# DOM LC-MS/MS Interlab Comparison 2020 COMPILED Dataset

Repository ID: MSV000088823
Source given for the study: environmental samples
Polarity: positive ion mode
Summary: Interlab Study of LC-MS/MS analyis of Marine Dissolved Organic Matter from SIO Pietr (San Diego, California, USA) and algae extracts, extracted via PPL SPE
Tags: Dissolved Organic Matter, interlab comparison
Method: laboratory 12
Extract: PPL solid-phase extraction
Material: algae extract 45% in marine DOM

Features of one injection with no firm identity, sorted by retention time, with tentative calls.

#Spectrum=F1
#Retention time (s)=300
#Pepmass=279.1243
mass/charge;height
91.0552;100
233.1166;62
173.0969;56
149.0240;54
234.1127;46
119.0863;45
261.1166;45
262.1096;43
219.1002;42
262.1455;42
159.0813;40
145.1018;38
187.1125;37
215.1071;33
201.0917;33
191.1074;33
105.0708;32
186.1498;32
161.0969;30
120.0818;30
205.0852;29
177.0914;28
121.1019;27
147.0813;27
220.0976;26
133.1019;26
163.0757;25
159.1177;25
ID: Neutral losses: C5H8O4 to 147.0813. By mass alone: 159.1177 C12H15+, 145.1018 C11H13+, 120.0818 C8H10N+, 119.0863 C9H11+, 105.0708 C8H9+, 91.0552 C7H7+. Possible markers: 120.0818 (phenylalanine immonium), 91.0552 (benzyl or tropylium). Formula: undetermined. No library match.

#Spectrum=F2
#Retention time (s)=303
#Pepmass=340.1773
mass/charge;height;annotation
340.1769;100;C17H26NO6+ precursor
114.0922;81;C6H12NO+
294.1715;62;C16H24NO4+ loss of CH2O2
95.0865;48;C7H11+
175.1124;37;C12H15O+ loss of C5H11NO5
203.1075;34;C13H15O2+ loss of C4H11NO4
308.1144;30;
81.0710;29;C6H9+
322.1309;28;
161.0970;27;C11H13O+ loss of C6H13NO5
59.0503;26;C3H7O+
133.1017;25;
109.0657;24;C7H9O+
80.0506;23;C5H6N+
119.0863;23;C9H11+
141.0917;22;C8H13O2+ loss of C9H13NO4
191.1071;22;C12H15O2+ loss of C5H11NO4
202.1231;21;C13H16NO+ loss of C4H10O5
74.0248;21;C2H4NO2+
147.0810;19;C10H11O+ loss of C7H15NO5
173.0969;19;C12H13O+ loss of C5H13NO5
207.1381;19;
262.1444;18;C15H20NO3+ loss of C2H6O3
323.1150;18;
152.0710;17;C8H10NO2+ loss of C9H16O4
123.0812;16;
262.1093;16;C14H16NO4+ loss of C3H10O2
201.0928;15;
ID: Ion C17H26NO6+, likely [M+H]+ of C17H25NO6; structure open. This scan alone may not settle the call. (p = 0.80)

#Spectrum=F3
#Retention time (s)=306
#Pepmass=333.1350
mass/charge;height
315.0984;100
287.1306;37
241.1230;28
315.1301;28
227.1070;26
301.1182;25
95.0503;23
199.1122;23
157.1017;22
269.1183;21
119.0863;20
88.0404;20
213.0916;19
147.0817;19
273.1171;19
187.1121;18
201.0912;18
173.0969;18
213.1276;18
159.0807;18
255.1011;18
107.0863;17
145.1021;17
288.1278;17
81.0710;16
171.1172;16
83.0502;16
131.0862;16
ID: Neutral losses: CH2O2 to 287.1306, CH2O2 + H2O to 269.1183, C6H8O6 to 157.1017. By mass alone: 171.1172 C13H15+, 157.1017 C12H13+, 145.1021 C11H13+, 131.0862 C10H11+, 119.0863 C9H11+, 107.0863 C8H11+, 95.0503 C6H7O+, 88.0404 C3H6NO2+, 83.0502 C5H7O+, 81.0710 C6H9+. Formula: undetermined. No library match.

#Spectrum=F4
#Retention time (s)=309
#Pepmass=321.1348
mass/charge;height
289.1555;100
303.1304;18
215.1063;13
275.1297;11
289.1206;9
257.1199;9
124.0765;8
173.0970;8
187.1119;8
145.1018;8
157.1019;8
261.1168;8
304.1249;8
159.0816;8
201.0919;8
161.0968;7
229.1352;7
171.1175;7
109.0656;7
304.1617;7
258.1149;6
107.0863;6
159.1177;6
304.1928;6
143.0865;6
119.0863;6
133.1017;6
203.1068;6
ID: Ion C17H21O6+, likely [M+H]+ of C17H20O6; structure open.

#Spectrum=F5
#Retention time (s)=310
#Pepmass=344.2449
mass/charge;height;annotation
102.0923;100;C5H12NO+
344.2439;33;C18H34NO5+ precursor
123.1176;18;C9H15+
81.0710;9;C6H9+
300.2335;9;
62.0611;7;C2H8NO+
101.0243;5;C4H5O3+
299.1308;4;
ID: Ion C18H34NO5+, likely [M+H]+ of C18H33NO5; structure open. (p = 0.82)

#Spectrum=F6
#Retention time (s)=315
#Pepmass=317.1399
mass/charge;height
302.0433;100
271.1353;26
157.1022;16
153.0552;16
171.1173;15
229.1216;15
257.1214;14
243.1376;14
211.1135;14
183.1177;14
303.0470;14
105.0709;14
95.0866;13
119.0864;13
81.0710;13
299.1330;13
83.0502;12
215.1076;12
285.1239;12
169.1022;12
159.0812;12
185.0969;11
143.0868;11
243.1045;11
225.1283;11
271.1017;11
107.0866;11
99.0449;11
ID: Neutral losses: CH2O2 to 271.1353, C5H8O4 to 185.0969. By mass alone: 171.1173 C13H15+, 169.1022 C13H13+, 157.1022 C12H13+, 143.0868 C11H11+, 119.0864 C9H11+, 107.0866 C8H11+, 105.0709 C8H9+, 99.0449 C5H7O2+, 95.0866 C7H11+, 83.0502 C5H7O+, 81.0710 C6H9+. Formula: undetermined. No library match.

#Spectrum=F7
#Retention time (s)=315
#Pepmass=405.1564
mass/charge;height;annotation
405.1610;100;C21H25O8+ precursor
386.2368;56;
359.1502;52;C20H23O6+ loss of CH2O2
341.1429;36;
253.1245;35;C17H17O2+ loss of C4H8O6
313.1469;35;C19H21O4+ loss of C2H4O4
97.0661;33;C6H9O+
109.0660;32;C7H9O+
387.1507;32;
95.0502;31;C6H7O+
281.1190;31;C18H17O3+ loss of C3H8O5
111.0453;31;C6H7O2+
95.0866;30;C7H11+
121.0658;29;C8H9O+
211.1135;28;C15H15O+ loss of C6H10O7
345.1389;28;
271.1366;28;
119.0866;28;C9H11+
83.0504;27;C5H7O+
93.0710;27;C7H9+
197.0970;26;C14H13O+
257.1198;26;C16H17O3+ loss of C5H8O5
123.0815;26;
91.0553;26;C7H7+
285.1507;25;C18H21O3+ loss of C3H4O5
81.0710;25;C6H9+
227.1079;25;C15H15O2+ loss of C6H10O6
157.1024;24;C12H13+
ID: Ion C21H25O8+, likely [M+H]+ of C21H24O8; structure open. (p = 0.86)

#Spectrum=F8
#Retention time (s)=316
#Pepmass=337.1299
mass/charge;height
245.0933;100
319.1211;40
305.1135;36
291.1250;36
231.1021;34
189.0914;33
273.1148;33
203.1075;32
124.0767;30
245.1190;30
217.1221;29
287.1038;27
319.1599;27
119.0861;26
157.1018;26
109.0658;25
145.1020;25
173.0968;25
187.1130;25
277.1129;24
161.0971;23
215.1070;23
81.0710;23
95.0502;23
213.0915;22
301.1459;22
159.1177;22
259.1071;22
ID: Neutral losses: CH2O2 to 291.1250, CH2O2 + H2O to 273.1148, C6H8O6 to 161.0971. By mass alone: 159.1177 C12H15+, 157.1018 C12H13+, 145.1020 C11H13+, 124.0767 C7H10NO+, 119.0861 C9H11+, 109.0658 C7H9O+, 95.0502 C6H7O+, 81.0710 C6H9+. Formula: undetermined. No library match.

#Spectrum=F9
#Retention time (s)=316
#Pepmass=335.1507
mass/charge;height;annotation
335.1510;100;C18H23O6+ precursor
317.1425;30;
271.1341;26;C17H19O3+ loss of CH2O2 + H2O
229.1229;26;C15H17O2+ loss of C3H6O4
215.1067;25;
289.1459;25;C17H21O4+ loss of CH2O2
303.1348;24;
187.1124;23;C13H15O+ loss of C5H8O5
107.0865;22;C8H11+
109.0657;22;C7H9O+
318.1370;22;
243.1387;22;C16H19O2+ loss of C2H4O4
119.0865;21;C9H11+
93.0708;20;C7H9+
173.0970;19;C12H13O+ loss of C6H10O5
201.0914;18;C13H13O2+ loss of C5H10O4
147.0811;18;C10H11O+ loss of C8H12O5
275.1315;18;
317.1057;18;
229.0861;17;
243.1006;17;
173.1337;17;C13H17+ loss of C5H6O6
83.0500;17;C5H7O+
145.1024;17;C11H13+ loss of C7H10O6
95.0867;17;C7H11+
157.1016;17;C12H13+ loss of C6H10O6
185.0968;17;C13H13O+ loss of C5H10O5
81.0711;16;C6H9+
ID: Ion C18H23O6+, likely [M+H]+ of C18H22O6; structure open. (p = 0.90)

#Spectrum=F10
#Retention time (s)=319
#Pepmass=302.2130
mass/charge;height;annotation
302.2128;100;C19H28NO2+ precursor
229.1836;13;C16H23N+•
214.1597;5;C15H20N+ loss of C4H8O2
230.1868;2;
215.1640;1;
ID: Tentative composition C19H28NO2+. (p = 0.62)

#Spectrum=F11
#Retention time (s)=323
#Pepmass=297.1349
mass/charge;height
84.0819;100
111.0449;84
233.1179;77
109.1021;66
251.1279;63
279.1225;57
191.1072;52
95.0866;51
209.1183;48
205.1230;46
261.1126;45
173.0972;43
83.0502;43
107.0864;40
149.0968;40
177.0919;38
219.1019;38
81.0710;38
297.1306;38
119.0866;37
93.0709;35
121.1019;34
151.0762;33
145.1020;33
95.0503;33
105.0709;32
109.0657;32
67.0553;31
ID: Neutral losses: CH2O2 + H2O to 233.1179, C6H10O4 to 151.0762. By mass alone: 145.1020 C11H13+, 119.0866 C9H11+, 111.0449 C6H7O2+, 109.1021 C8H13+, 109.0657 C7H9O+, 107.0864 C8H11+, 105.0709 C8H9+, 95.0866 C7H11+, 95.0503 C6H7O+, 93.0709 C7H9+, 84.0819 C5H10N+, 83.0502 C5H7O+, 81.0710 C6H9+, 67.0553 C5H7+. Possible markers: 84.0819 (lysine or pipecolate immonium). Formula: undetermined. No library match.

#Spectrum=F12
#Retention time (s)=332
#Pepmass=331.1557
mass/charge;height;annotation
285.1515;100;C18H21O3+ loss of CH2O2
225.1287;80;C16H17O+ loss of C3H6O4
313.1489;74;
295.1750;72;
314.1431;65;
285.1166;65;
81.0710;64;C6H9+
93.0709;61;C7H9+
107.0866;60;C8H11+
183.1172;60;C14H15+ loss of C5H8O5
211.1132;59;C15H15O+ loss of C4H8O4
253.1248;58;C17H17O2+ loss of C2H6O3
95.0502;58;C6H7O+
109.0657;58;C7H9O+
157.1021;57;C12H13+ loss of C7H10O5
171.1173;57;C13H15+ loss of C6H8O5
197.1340;56;C15H17+ loss of C4H6O5
267.1427;52;
159.0811;52;C11H11O+ loss of C8H12O4
243.1390;51;C16H19O2+ loss of C3H4O3
185.0962;50;
119.0865;49;C9H11+
271.1369;49;
197.0973;48;C14H13O+ loss of C5H10O4
169.1025;48;C13H13+ loss of C6H10O5
97.0658;47;C6H9O+
189.0920;47;C12H13O2+ loss of C7H10O3
229.1220;47;
ID: Ion C19H23O5+, likely [M+H]+ of C19H22O5; structure open. (p = 0.86)

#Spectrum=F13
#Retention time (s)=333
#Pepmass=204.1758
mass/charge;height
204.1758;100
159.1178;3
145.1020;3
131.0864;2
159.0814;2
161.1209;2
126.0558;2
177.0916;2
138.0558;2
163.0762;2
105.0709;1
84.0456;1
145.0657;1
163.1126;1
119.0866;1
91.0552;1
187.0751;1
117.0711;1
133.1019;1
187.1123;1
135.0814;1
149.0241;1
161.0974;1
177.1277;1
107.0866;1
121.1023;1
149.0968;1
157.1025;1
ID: Composition C14H22N+; not identified further.

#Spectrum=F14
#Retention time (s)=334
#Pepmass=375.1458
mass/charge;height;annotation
375.1474;100;C20H23O7+ precursor
287.1405;100;
255.1152;98;
273.1253;72;
283.1085;67;
141.0917;57;C8H13O2+
347.1605;53;
81.0710;47;C6H9+
315.1329;43;
329.1446;42;
109.0656;41;C7H9O+
357.1369;33;C20H21O6+ loss of H2O
269.1187;30;C17H17O3+ loss of C3H6O4
241.1234;29;C16H17O2+ loss of C4H6O5
99.0814;28;C6H11O+
311.1297;26;C19H19O4+ loss of CH2O2 + H2O
135.0816;25;
111.0447;24;C6H7O2+
119.0864;24;C9H11+
107.0865;24;C8H11+
95.0501;24;C6H7O+
131.0863;23;C10H11+
93.0709;23;C7H9+
358.1681;22;
157.1026;22;C12H13+
133.1021;21;
225.1283;21;C16H17O+ loss of C4H6O6
297.1174;20;
ID: Ion C20H23O7+, likely [M+H]+ of C20H22O7; structure open. (p = 0.89)

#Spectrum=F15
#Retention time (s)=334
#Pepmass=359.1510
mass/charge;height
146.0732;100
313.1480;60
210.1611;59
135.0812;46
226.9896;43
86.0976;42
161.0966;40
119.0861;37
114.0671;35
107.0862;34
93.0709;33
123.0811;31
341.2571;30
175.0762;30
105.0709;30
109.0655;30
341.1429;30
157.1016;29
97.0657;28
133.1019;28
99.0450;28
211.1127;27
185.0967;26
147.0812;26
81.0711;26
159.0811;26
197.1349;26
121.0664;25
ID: By mass alone: 157.1016 C12H13+, 119.0861 C9H11+, 109.0655 C7H9O+, 107.0862 C8H11+, 105.0709 C8H9+, 99.0450 C5H7O2+, 97.0657 C6H9O+, 93.0709 C7H9+, 86.0976 C5H12N+, 81.0711 C6H9+. Possible markers: 86.0976 (leucine or isoleucine immonium). Formula: undetermined. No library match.
